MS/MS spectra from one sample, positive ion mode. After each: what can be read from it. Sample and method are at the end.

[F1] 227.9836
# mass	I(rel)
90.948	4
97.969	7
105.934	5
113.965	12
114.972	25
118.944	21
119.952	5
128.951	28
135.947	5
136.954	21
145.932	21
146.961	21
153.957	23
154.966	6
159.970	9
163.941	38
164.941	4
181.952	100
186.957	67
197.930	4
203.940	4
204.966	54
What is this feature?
Reads as inorganic or metal-containing ion. Elutes at 636 s.

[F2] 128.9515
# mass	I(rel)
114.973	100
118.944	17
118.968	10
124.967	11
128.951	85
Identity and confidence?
Reads as iron adduct ion (FeC2H3NO2+). This scan alone may not settle the call. Elutes at 636 s.

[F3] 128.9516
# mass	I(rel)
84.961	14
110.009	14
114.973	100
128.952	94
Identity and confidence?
Reads as inorganic or metal-containing ion. This scan alone may not settle the call. Elutes at 632 s.

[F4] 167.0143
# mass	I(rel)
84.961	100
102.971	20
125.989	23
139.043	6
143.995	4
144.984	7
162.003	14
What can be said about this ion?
Reads as manganese adduct ion (MnC6H10NO+). Elutes at 631 s.

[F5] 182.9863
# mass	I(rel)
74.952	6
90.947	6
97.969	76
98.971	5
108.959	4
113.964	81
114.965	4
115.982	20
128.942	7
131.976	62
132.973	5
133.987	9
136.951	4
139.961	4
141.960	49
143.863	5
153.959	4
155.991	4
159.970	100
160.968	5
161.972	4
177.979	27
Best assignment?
Reads as inorganic or metal-containing ion. Elutes at 627 s.

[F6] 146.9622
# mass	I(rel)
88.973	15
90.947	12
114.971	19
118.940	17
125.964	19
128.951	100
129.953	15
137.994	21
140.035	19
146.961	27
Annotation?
Reads as inorganic or metal-containing ion. Elutes at 636 s.

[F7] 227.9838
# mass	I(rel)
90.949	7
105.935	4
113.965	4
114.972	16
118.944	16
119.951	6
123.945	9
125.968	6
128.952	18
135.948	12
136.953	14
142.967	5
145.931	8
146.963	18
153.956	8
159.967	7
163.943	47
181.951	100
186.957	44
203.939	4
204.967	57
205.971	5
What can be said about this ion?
Reads as inorganic or metal-containing ion. Elutes at 637 s.

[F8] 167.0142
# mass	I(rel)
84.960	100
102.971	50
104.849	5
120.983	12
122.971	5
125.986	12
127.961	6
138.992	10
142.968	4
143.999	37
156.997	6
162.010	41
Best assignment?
Reads as manganese adduct ion (MnC6H10NO+). Elutes at 632 s.

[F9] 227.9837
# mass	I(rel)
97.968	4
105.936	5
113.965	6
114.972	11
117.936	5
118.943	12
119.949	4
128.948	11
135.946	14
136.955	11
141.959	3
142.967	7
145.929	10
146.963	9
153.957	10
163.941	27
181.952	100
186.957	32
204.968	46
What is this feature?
Reads as inorganic or metal-containing ion. Elutes at 633 s.

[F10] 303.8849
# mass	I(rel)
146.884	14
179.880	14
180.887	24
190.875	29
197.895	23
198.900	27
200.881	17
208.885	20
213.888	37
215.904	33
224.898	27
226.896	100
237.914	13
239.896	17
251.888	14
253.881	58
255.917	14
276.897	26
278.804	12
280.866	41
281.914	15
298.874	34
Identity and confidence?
Reads as inorganic or metal-containing ion. Elutes at 631 s.

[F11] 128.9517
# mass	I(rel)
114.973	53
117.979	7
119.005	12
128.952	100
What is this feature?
Reads as inorganic or metal-containing ion. This scan alone may not settle the call. Elutes at 630 s.

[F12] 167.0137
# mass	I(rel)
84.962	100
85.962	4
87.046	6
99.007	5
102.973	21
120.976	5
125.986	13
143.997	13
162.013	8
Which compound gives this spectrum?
Reads as inorganic or metal-containing ion. Elutes at 630 s.

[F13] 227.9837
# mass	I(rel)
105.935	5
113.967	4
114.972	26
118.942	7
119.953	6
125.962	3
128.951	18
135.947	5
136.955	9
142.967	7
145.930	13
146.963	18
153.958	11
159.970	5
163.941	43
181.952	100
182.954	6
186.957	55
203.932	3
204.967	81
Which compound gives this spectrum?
Reads as inorganic or metal-containing ion. Elutes at 633 s.

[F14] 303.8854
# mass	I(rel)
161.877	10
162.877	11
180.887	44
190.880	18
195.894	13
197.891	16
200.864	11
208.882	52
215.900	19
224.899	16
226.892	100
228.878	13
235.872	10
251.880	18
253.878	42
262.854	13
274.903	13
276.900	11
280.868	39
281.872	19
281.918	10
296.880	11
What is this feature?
Reads as inorganic or metal-containing ion. Elutes at 631 s.

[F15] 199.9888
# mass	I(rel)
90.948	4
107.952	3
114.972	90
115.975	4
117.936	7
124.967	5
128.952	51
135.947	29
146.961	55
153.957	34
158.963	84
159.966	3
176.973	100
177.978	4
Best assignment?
Reads as inorganic or metal-containing ion. Elutes at 628 s.

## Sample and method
Species: Homo sapiens
Acquired on: maXis
Study design: Fecal swab extracts from American Gut participants were profiled by untargeted LC-MS/MS. The design compares people who eat more than 30 types of plants per week with those who eat fewer than 10.
Material: feces (swab extract)
Extract: 90% ethanol-water
Study: AMG Veg 500 09222016
